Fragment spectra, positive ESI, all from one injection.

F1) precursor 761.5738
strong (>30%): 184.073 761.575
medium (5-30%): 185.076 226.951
Tentative composition C41H82N2O8P+. This ion alone may not settle the call. It comes off at 8.9 min.

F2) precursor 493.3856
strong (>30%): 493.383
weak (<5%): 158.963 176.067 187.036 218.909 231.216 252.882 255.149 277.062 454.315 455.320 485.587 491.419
Tentative composition C28H54NaO5+. A better scan would help confirm this. It comes off at 9.1 min.

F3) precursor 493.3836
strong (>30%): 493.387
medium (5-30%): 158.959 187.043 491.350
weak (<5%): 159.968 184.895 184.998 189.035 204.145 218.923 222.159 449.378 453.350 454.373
Tentative composition C28H54NaO5+. A better scan would help confirm this. It comes off at 9.1 min.

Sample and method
Source given for the study: animalia
Mass spectrometer: maXis
Preparation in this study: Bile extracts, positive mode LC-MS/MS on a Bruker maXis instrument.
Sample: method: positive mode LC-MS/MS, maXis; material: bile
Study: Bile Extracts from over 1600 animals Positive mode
